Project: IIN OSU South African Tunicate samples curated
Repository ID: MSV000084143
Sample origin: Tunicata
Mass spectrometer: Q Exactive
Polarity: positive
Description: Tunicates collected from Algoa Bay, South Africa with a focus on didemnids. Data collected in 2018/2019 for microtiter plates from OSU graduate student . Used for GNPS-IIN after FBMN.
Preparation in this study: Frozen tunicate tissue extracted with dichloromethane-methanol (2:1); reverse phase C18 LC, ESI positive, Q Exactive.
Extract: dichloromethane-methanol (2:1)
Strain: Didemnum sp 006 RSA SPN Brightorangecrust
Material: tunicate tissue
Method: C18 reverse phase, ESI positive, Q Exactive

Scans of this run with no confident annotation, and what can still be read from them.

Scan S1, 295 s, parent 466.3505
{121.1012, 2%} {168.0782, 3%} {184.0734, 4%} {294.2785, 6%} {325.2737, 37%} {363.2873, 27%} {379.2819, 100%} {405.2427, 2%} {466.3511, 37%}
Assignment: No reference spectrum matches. Ranked ion formulas (unconfirmed): C25H49NNaO5+ (96% of fragment height).

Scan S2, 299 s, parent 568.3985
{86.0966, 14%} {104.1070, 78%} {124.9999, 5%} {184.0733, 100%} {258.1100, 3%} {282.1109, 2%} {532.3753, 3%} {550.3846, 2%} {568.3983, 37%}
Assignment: Tentatively the lipid LPC 20:0;O (C28H58NO8P, [M+H]+). Confidence 0.78.
Annotated peaks: m/z 86.0966 C5H12N+ | m/z 104.1070 C5H14NO+ | m/z 124.9999 C2H6O4P+ | m/z 184.0733 C5H15NO4P+ | m/z 568.3983 C28H59NO8P+ precursor

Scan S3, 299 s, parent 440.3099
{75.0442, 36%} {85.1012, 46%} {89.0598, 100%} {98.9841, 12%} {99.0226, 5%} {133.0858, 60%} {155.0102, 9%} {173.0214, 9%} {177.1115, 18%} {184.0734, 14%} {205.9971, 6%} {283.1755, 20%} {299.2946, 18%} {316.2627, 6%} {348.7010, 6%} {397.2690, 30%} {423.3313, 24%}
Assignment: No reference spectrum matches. Formula: undetermined. By mass alone: 133.0858 C6H13O3+, 89.0598 C4H9O2+, 85.1012 C6H13+, 75.0442 C3H7O2+.

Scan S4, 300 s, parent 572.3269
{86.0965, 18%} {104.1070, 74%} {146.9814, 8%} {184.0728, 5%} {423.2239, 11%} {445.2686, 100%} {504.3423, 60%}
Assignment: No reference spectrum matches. Formula: undetermined. By mass alone: 104.1070 C5H14NO+, 86.0965 C5H12N+.

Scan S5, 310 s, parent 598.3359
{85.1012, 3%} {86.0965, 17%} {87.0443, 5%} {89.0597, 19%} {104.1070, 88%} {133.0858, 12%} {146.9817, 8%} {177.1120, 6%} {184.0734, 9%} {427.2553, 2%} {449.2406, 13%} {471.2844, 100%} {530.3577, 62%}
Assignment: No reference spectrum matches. Formula: undetermined. By mass alone: 133.0858 C6H13O3+, 104.1070 C5H14NO+, 89.0597 C4H9O2+, 87.0443 C4H7O2+, 86.0965 C5H12N+.

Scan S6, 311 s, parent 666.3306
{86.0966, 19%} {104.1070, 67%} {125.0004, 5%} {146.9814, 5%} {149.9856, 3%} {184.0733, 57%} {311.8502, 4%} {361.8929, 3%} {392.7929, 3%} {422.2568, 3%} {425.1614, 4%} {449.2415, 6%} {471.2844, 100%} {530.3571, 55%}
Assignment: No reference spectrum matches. Formula: undetermined. By mass alone: 104.1070 C5H14NO+, 86.0966 C5H12N+.

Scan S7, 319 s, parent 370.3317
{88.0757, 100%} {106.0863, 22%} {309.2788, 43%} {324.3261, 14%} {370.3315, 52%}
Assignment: Likely the lipid FA 18:1 amide of diethanolamine (C22H43NO3, [M+H]+). Confidence 0.88.
Annotated peaks: m/z 88.0757 C4H10NO+ | m/z 106.0863 C4H12NO2+ | m/z 309.2788 C20H37O2+ | m/z 324.3261 C21H42NO+ | m/z 370.3315 C22H44NO3+ precursor

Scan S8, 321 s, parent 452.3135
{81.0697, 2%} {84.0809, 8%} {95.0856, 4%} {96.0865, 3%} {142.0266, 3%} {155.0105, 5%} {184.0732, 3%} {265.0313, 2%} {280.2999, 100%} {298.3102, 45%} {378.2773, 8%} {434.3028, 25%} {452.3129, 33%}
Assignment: Tentatively the lipid LPE O-17:1 (C22H46NO6P, [M+H]+). Confidence 0.63.
Annotated peaks: m/z 84.0809 C5H10N+ | m/z 155.0105 C3H8O5P+ | m/z 280.2999 C19H38N+ | m/z 298.3102 C19H40NO+ | m/z 378.2773 C19H41NO4P+ | m/z 434.3028 C22H45NO5P+ | m/z 452.3129 C22H47NO6P+ precursor
